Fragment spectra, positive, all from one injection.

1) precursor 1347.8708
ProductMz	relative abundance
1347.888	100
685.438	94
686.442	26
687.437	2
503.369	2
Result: The ion is C84H126NaO8P2+. This ion alone may not settle the call. Much of the strong signal is not assigned to this ion. Retention 225 s.

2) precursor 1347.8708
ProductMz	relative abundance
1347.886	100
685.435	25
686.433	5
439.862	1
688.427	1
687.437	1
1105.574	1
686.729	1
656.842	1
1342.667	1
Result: The ion is C84H126NaO8P2+. This ion alone may not settle the call. Retention 226 s.

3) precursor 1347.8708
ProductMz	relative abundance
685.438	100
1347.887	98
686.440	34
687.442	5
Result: The ion is C84H126NaO8P2+. This ion alone may not settle the call. Much of the strong signal is not assigned to this ion. Retention 226 s.

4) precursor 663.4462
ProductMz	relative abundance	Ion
663.455	100	C42H64O4P+ precursor
607.388	16	C38H56O4P+ (C4H8 lost)
608.394	5
551.328	4	C34H48O4P+ (C8H16 lost)
495.267	2	C30H40O4P+ (C12H24 lost)
552.330	2
439.195	1
224.073	1
153.064	1
440.196	1
383.134	1
593.070	1
497.251	1
Result: Likely Tris(2,4-di-tert-butylphenyl)phosphate, CC(C)(C)c1ccc(OP(=O)(Oc2ccc(C(C)(C)C)cc2C(C)(C)C)Oc2ccc(C(C)(C)C)cc2C(C)(C)C)c(C(C)(C)C)c1 (C42H63O4P, [M+H]+). Class: Organic phosphoric acids and derivatives. Retention 226 s.
Structure candidates for C42H63O4P [M+H]+, most likely first: Tris(2,4-di-tert-butylphenyl)phosphate, CC(C)(C)c1ccc(OP(=O)(Oc2ccc(C(C)(C)C)cc2C(C)(C)C)Oc2ccc(C(C)(C)C)cc2C(C)(C)C)c(C(C)(C)C)c1: 0.87; other: 0.13

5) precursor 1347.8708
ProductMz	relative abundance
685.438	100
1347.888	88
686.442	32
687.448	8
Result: The ion is C84H126NaO8P2+. This ion alone may not settle the call. Much of the strong signal is not assigned to this ion. Retention 228 s.

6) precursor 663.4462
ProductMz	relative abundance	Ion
607.392	100	C38H56O4P+ (C4H8 lost)
551.329	48	C34H48O4P+ (C8H16 lost)
608.397	44
495.265	23	C30H40O4P+ (C12H24 lost)
552.327	12
609.401	6
57.071	5	C4H9+ (piece *C(C)(C)C)
439.202	5	C26H32O4P+
496.278	4
553.331	3
497.279	3
383.136	3
Result: Likely Tris(2,4-di-tert-butylphenyl)phosphate, CC(C)(C)c1ccc(OP(=O)(Oc2ccc(C(C)(C)C)cc2C(C)(C)C)Oc2ccc(C(C)(C)C)cc2C(C)(C)C)c(C(C)(C)C)c1 (C42H63O4P, [M+H]+). Class: Organic phosphoric acids and derivatives. Retention 228 s.
Structure candidates for C42H63O4P [M+H]+, most likely first: Tris(2,4-di-tert-butylphenyl)phosphate, CC(C)(C)c1ccc(OP(=O)(Oc2ccc(C(C)(C)C)cc2C(C)(C)C)Oc2ccc(C(C)(C)C)cc2C(C)(C)C)c(C(C)(C)C)c1: 0.88; other: 0.12

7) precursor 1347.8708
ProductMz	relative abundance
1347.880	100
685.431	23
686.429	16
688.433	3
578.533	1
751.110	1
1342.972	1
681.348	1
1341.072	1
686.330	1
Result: The ion is C84H126NaO8P2+. This ion alone may not settle the call. Retention 229 s.

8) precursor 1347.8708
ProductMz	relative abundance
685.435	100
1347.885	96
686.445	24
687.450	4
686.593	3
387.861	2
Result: The ion is C84H126NaO8P2+. This ion alone may not settle the call. Much of the strong signal is not assigned to this ion. Retention 229 s.

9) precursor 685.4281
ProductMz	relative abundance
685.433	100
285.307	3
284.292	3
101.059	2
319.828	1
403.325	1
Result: The ion is C42H63NaO4P+. This ion alone may not settle the call. Retention 230 s.

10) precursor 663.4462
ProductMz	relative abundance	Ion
663.452	100	C42H64O4P+ precursor
607.387	12	C38H56O4P+ (C4H8 lost)
551.325	7	C34H48O4P+ (C8H16 lost)
608.387	4
608.409	4
327.073	3
495.277	2
609.390	2
495.259	2
65.894	2
440.194	1
552.330	1
609.236	1
383.144	1
609.819	1
496.266	1
659.671	1
607.674	1
Result: Ion C42H64O4P+, likely [M+H]+ of C42H63O4P; structure open. Class: Organic phosphoric acids and derivatives. Retention 230 s.
Structure candidates for C42H63O4P [M+H]+, most likely first: Tris(2,4-di-tert-butylphenyl)phosphate, CC(C)(C)c1ccc(OP(=O)(Oc2ccc(C(C)(C)C)cc2C(C)(C)C)Oc2ccc(C(C)(C)C)cc2C(C)(C)C)c(C(C)(C)C)c1: 0.12; tris(3,5-ditert-butylphenyl) phosphate, CC(C)(C)c1cc(OP(=O)(Oc2cc(C(C)(C)C)cc(C(C)(C)C)c2)Oc2cc(C(C)(C)C)cc(C(C)(C)C)c2)cc(C(C)(C)C)c1: 0.04; tris(2,5-ditert-butylphenyl) phosphate, CC(C)(C)c1ccc(C(C)(C)C)c(OP(=O)(Oc2cc(C(C)(C)C)ccc2C(C)(C)C)Oc2cc(C(C)(C)C)ccc2C(C)(C)C)c1: 0.03; tris(3,4-ditert-butylphenyl) phosphate, CC(C)(C)c1ccc(OP(=O)(Oc2ccc(C(C)(C)C)c(C(C)(C)C)c2)Oc2ccc(C(C)(C)C)c(C(C)(C)C)c2)cc1C(C)(C)C: 0.03; other: 0.78

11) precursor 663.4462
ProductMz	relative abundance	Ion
495.265	100	C30H40O4P+ (C12H24 lost)
439.201	51	C26H32O4P+
57.069	42	C4H9+ (piece *C(C)(C)C)
496.269	41
440.212	21
551.327	20	C34H48O4P+ (C8H16 lost)
552.328	13
383.138	13	C22H24O4P+
327.075	9	C18H16O4P+
497.281	9	C30H42O4P+ (C12H22 lost)
327.097	5
328.075	5
627.570	4
83.090	4
142.008	4
59.060	3
384.151	3
628.569	3
252.047	2
554.325	2
384.180	2
169.038	2
311.290	2
Result: Likely Tris(2,4-di-tert-butylphenyl)phosphate, CC(C)(C)c1ccc(OP(=O)(Oc2ccc(C(C)(C)C)cc2C(C)(C)C)Oc2ccc(C(C)(C)C)cc2C(C)(C)C)c(C(C)(C)C)c1 (C42H63O4P, [M+H]+). Class: Organic phosphoric acids and derivatives. Retention 230 s.
Structure candidates for C42H63O4P [M+H]+, most likely first: Tris(2,4-di-tert-butylphenyl)phosphate, CC(C)(C)c1ccc(OP(=O)(Oc2ccc(C(C)(C)C)cc2C(C)(C)C)Oc2ccc(C(C)(C)C)cc2C(C)(C)C)c(C(C)(C)C)c1: 0.79; other: 0.21

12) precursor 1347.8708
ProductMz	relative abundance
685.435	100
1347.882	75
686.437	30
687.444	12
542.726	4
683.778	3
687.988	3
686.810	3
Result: The ion is C84H126NaO8P2+. This ion alone may not settle the call. Much of the strong signal is not assigned to this ion. Retention 230 s.

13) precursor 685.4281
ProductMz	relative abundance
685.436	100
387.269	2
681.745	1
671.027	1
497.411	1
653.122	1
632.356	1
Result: Best ion formula, uncertain: C42H63NaO4P+. This ion alone may not settle the call. Retention 232 s.

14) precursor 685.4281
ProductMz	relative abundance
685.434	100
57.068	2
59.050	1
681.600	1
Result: The ion is C42H63NaO4P+. This ion alone may not settle the call. Retention 232 s.

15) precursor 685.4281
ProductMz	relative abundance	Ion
685.433	100	C42H63NaO4P+ precursor
71.085	5	C5H11+
73.047	4
164.073	1
136.115	1
682.819	1
Result: Likely Tris(2,4-di-tert-butylphenyl)phosphate, CC(C)(C)c1ccc(OP(=O)(Oc2ccc(C(C)(C)C)cc2C(C)(C)C)Oc2ccc(C(C)(C)C)cc2C(C)(C)C)c(C(C)(C)C)c1 (C42H63O4P, [M+Na]+). Class: Organic phosphoric acids and derivatives. This ion alone may not settle the call. Retention 232 s.

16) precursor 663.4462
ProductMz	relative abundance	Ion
495.263	100	C30H40O4P+ (C12H24 lost)
496.268	62
439.202	58	C26H32O4P+
57.070	28	C4H9+ (piece *C(C)(C)C)
383.139	26	C22H24O4P+
551.324	23	C34H48O4P+ (C8H16 lost)
327.072	16
440.206	16
552.329	15
497.270	9
627.568	7
553.337	5	C34H50O4P+ (C8H14 lost)
607.385	4
628.586	3
345.933	3
309.272	3
357.892	3
327.147	3
498.267	3
311.300	3
289.095	3
345.207	3
220.176	2
494.223	2
496.503	2
441.223	2
307.120	2
496.164	2
Result: Likely Tris(2,4-di-tert-butylphenyl)phosphate, CC(C)(C)c1ccc(OP(=O)(Oc2ccc(C(C)(C)C)cc2C(C)(C)C)Oc2ccc(C(C)(C)C)cc2C(C)(C)C)c(C(C)(C)C)c1 (C42H63O4P, [M+H]+). Class: Organic phosphoric acids and derivatives. Retention 232 s.
Structure candidates for C42H63O4P [M+H]+, most likely first: Tris(2,4-di-tert-butylphenyl)phosphate, CC(C)(C)c1ccc(OP(=O)(Oc2ccc(C(C)(C)C)cc2C(C)(C)C)Oc2ccc(C(C)(C)C)cc2C(C)(C)C)c(C(C)(C)C)c1: 0.81; other: 0.19

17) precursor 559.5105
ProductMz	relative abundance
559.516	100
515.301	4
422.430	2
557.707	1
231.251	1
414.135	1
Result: The ion is C34H68N2NaO2+. This ion alone may not settle the call. Retention 233 s.

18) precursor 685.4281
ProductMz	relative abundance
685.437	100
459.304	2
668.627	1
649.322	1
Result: Ion C42H63NaO4P+, likely [M+Na]+ of C42H63O4P; structure open. This ion alone may not settle the call. Retention 233 s.

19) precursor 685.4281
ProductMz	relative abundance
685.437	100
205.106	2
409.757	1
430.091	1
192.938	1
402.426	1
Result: The ion is C42H63NaO4P+. This ion alone may not settle the call. Retention 234 s.

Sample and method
Source: Antarctic bacteria
MS platform: Agilent QTOF
Preparation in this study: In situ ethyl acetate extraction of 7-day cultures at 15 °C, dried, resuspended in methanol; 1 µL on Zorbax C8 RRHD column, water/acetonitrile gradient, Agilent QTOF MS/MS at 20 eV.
Study design: Antarctic bacterial strains were grown in several culture media and exposed to elicitors (sodium nitroprusside, lipopolysaccharide, coculture) to activate silent secondary metabolite production. Ethyl acetate extracts were profiled by LC-QTOF-MS/MS and molecular networking, with uninoculated media as controls.
Medium: M2
Treatment: untreated control
Dataset: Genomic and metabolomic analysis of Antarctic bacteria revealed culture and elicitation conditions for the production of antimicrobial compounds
